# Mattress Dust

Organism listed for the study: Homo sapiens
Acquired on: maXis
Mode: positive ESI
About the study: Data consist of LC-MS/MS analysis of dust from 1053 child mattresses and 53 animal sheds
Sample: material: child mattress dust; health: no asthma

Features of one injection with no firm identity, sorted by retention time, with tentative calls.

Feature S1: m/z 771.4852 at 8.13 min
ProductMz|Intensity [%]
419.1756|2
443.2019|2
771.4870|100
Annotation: Composition C39H72NaO13+; not identified further. Another ion of the same compound would help confirm this.

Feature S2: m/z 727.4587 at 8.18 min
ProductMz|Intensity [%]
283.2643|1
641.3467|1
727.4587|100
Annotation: Tentatively CCCCCCCCCc1ccc(OCCOCCOCCOCCOCCOCCOCCOCCOCCOCCOCCO)cc1 or a related isomer (C37H68O12, [M+Na]+). Another ion of the same compound would help confirm this.
Annotated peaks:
727.4587 precursor
641.3467 C31H54NaO12+ (C6H14 lost)
283.2643 C18H35O2+

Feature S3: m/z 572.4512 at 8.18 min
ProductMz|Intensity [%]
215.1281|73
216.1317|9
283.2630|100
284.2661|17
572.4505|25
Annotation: Tentative composition C32H62NO7+.
Possible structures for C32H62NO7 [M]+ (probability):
CCCCCCCCCCCCCCCC(=O)OCC[N+](C)(CCO)CCOC(=O)CCCCCCCC(=O)O (in silico) (0.14)
none of these (0.86)
Annotated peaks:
572.4505 precursor
283.2630 C18H35O2+
215.1281 C11H19O4+

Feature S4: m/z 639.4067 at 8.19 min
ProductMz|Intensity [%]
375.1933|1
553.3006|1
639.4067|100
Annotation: Tentative composition C35H59O10+. This scan alone may not settle the call.
Possible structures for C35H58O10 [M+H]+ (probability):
CCCCCCC1C(=O)OC(C)C(O)C=CC=CC=CC=CC=C(C)C(O)CC(O)CC(O)CC(O)CC(O)CC(O)CC1O (0.29)
none of these (0.71)
Annotated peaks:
639.4067 precursor
553.3006 C29H45O10+ (C6H14 lost)

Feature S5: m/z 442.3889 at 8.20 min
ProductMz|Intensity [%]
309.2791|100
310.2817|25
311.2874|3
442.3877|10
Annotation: Tentative composition C26H52NO4+. Another ion of the same compound would help confirm this.
Annotated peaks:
442.3877 precursor
309.2791 C20H37O2+

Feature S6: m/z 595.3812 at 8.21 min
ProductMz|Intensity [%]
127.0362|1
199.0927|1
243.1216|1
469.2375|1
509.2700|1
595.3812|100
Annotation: Tentative composition C33H55O9+. This scan alone may not settle the call.
Annotated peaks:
595.3812 precursor
509.2700 C27H41O9+ (C6H14 lost)
469.2375 C24H37O9+
243.1216 C12H19O5+

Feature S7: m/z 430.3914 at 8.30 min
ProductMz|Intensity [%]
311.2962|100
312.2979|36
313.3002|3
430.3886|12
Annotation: Tentatively bis(2-hydroxyethyl)-methyl-(2-octadecanoyloxyethyl)azanium, CCCCCCCCCCCCCCCCCC(=O)OCC[N+](C)(CCO)CCO or a related isomer (C25H52NO4, [M]+).
Possible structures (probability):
bis(2-hydroxyethyl)-methyl-(2-octadecanoyloxyethyl)azanium, CCCCCCCCCCCCCCCCCC(=O)OCC[N+](C)(CCO)CCO as [M]+ (0.62)
2-(2-prop-2-enoxyethoxy)ethyl octadecanoate, C=CCOCCOCCOC(=O)CCCCCCCCCCCCCCCCC as [M+NH4]+ (0.04)
2-[2-[2-(methylamino)ethoxy]ethoxy]ethyl octadecanoate, CCCCCCCCCCCCCCCCCC(=O)OCCOCCOCCNC as [M+H]+ (0.03)
none of these (0.31)
Annotated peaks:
430.3886 precursor
311.2962 C20H39O2+

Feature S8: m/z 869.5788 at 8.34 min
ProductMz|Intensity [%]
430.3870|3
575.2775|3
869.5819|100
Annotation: Tentative composition C44H85O16+. Another ion of the same compound would help confirm this.

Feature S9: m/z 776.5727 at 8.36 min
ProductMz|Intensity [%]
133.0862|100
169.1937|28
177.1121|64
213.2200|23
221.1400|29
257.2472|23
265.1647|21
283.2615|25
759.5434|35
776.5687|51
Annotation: Tentatively CCCCCCCCCCCCOCCOCCOCCOCCOCCOCCOCCOCCOCCOCCOCCOCCOCCO or a related isomer (C38H78O14, [M+NH4]+).
Possible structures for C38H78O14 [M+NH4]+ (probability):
CCCCCCCCCCCCOCCOCCOCCOCCOCCOCCOCCOCCOCCOCCOCCOCCOCCO (0.37)
none of these (0.63)
Annotated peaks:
776.5687 precursor
759.5434 C38H79O14+ (NH3 lost)
283.2615 C18H35O2+
265.1647 C12H25O6+
257.2472 C16H33O2+
221.1400 C10H21O5+
213.2200 C14H29O+
169.1937 C12H25+

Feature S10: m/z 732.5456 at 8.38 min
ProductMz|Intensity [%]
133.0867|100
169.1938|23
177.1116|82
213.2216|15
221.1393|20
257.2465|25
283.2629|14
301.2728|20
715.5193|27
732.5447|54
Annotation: Likely CCCCCCCCCCCCOCCOCCOCCOCCOCCOCCOCCOCCOCCOCCOCCOCCO or a close isomer (C36H74O13, [M+NH4]+). Class: Organooxygen compounds.
Possible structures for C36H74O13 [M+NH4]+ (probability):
CCCCCCCCCCCCOCCOCCOCCOCCOCCOCCOCCOCCOCCOCCOCCOCCO (0.75)
none of these (0.25)
Annotated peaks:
732.5447 precursor
715.5193 C36H75O13+ (NH3 lost)
301.2728 C18H37O3+
283.2629 C18H35O2+
257.2465 C16H33O2+
221.1393 C10H21O5+
213.2216 C14H29O+
169.1938 C12H25+

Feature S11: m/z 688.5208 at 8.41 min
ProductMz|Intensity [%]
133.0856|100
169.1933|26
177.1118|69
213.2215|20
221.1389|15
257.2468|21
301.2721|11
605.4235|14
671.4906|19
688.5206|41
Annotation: Tentatively CCCCCCCCCCCCOCCOCCOCCOCCOCCOCCOCCOCCOCCOCCOCCO or a related isomer (C34H70O12, [M+NH4]+).
Possible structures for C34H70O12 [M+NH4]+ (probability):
CCCCCCCCCCCCOCCOCCOCCOCCOCCOCCOCCOCCOCCOCCOCCO (0.61)
none of these (0.39)
Annotated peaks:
688.5206 precursor
671.4906 C34H71O12+ (NH3 lost)
301.2721 C18H37O3+
257.2468 C16H33O2+
221.1389 C10H21O5+
213.2215 C14H29O+
169.1933 C12H25+

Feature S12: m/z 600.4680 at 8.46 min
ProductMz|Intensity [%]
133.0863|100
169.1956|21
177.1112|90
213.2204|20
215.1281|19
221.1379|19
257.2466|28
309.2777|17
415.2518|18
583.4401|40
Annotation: Tentatively Polidocanol, CCCCCCCCCCCCOCCOCCOCCOCCOCCOCCOCCOCCOCCO or a related isomer (C30H62O10, [M+NH4]+).
Possible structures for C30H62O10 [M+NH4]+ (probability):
Polidocanol, CCCCCCCCCCCCOCCOCCOCCOCCOCCOCCOCCOCCOCCO (0.57)
none of these (0.43)
Annotated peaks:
583.4401 C30H63O10+ (NH3 lost)
415.2518 C18H39O10+
309.2777 C20H37O2+
257.2466 C16H33O2+
221.1379 C10H21O5+
215.1281 C11H19O4+
213.2204 C14H29O+
169.1956 C12H25+

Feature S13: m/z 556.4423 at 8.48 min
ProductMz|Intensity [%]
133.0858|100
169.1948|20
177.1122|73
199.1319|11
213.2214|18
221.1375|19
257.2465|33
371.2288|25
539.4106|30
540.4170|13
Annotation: Tentatively Octaethylene glycol monododecyl ether, CCCCCCCCCCCCOCCOCCOCCOCCOCCOCCOCCOCCO or a related isomer (C28H58O9, [M+NH4]+).
Possible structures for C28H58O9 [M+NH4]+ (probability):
Octaethylene glycol monododecyl ether, CCCCCCCCCCCCOCCOCCOCCOCCOCCOCCOCCOCCO (0.60)
none of these (0.40)
Annotated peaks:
539.4106 C28H59O9+ (NH3 lost)
371.2288 C16H35O9+
257.2465 C16H33O2+
221.1375 C10H21O5+
213.2214 C14H29O+
199.1319 C11H19O3+
169.1948 C12H25+

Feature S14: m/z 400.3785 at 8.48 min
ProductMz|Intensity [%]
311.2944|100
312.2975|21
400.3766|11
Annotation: Tentatively 2-hydroxyethyl-dimethyl-(2-octadecanoyloxyethyl)azanium, CCCCCCCCCCCCCCCCCC(=O)OCC[N+](C)(C)CCO or a related isomer (C24H50NO3, [M]+).
Possible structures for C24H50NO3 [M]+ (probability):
2-hydroxyethyl-dimethyl-(2-octadecanoyloxyethyl)azanium, CCCCCCCCCCCCCCCCCC(=O)OCC[N+](C)(C)CCO (0.59)
none of these (0.41)
Annotated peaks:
400.3766 precursor
311.2944 C20H39O2+ (C4H11NO lost)

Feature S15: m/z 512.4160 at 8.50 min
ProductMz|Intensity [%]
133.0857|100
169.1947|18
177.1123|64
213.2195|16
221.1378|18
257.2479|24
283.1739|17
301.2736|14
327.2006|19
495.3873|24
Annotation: Tentatively Dodecylheptaglycol, CCCCCCCCCCCCOCCOCCOCCOCCOCCOCCOCCO or a related isomer (C26H54O8, [M+NH4]+).
Possible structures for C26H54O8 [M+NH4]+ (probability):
Dodecylheptaglycol, CCCCCCCCCCCCOCCOCCOCCOCCOCCOCCOCCO (0.64)
none of these (0.36)
Annotated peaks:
495.3873 C26H55O8+ (NH3 lost)
327.2006 C14H31O8+
283.1739 C12H27O7+
257.2479 C16H33O2+
221.1378 C10H21O5+
213.2195 C14H29O+
169.1947 C12H25+
